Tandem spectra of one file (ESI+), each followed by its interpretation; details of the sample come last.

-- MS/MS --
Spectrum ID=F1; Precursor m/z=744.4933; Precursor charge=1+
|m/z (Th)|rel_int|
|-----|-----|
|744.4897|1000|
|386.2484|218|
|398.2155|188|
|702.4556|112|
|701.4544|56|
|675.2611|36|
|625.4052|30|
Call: Likely formula C41H72NO7P ([M+Na]+, ion C41H72NNaO7P+). (p = 0.74). Retention time: 692 s.
Peak formulas, by exact mass: 744.4897 C41H72NNaO7P+ (precursor); 702.4556 C39H68NaO7P+•; 701.4544 C39H67NaO7P+; 386.2484 C27H32NO+

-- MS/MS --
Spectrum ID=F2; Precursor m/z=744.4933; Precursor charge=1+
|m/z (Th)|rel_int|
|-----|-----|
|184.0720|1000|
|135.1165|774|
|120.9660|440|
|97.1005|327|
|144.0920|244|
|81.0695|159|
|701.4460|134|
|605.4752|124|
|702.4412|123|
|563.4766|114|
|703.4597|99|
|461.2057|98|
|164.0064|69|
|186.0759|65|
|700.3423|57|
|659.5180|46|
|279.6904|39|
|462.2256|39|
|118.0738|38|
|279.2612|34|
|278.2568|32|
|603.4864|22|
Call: Tentative composition C41H72NNaO7P+. A better scan would help confirm this. (p = 0.70). Retention time: 692 s.
Peak formulas, by exact mass: 461.2057 C23H35NaO6P+; 135.1165 C10H15+; 97.1005 C7H13+; 81.0695 C6H9+

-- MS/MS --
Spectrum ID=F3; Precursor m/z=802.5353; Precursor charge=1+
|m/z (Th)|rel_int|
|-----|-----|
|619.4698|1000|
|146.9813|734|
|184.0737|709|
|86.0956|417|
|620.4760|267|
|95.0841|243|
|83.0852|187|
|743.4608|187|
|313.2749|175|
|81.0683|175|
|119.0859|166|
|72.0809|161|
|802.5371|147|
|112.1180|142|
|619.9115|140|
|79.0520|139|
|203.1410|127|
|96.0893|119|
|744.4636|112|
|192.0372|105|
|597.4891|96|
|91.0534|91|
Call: Likely the lipid PC 36:5 (C44H78NO8P, [M+Na]+). (p = 0.75). Retention time: 693 s.
Peak formulas, by exact mass: 802.5371 C44H78NNaO8P+ (precursor); 743.4608 C41H69NaO8P+; 597.4891 C39H65O4+; 313.2749 C19H37O3+; 203.1410 C12H20NaO+; 146.9813 C2H5NaO4P+; 119.0859 C9H11+; 91.0534 C7H7+; 86.0956 C5H12N+; 83.0852 C6H11+; 72.0809 C4H10N+

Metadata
Species: Tunicata
MS platform: 6545 Q-TOF LC/MS
Preparation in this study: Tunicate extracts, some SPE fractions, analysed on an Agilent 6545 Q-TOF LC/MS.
Method: Agilent 6545 Q-TOF LC/MS
Material: tunicate
Data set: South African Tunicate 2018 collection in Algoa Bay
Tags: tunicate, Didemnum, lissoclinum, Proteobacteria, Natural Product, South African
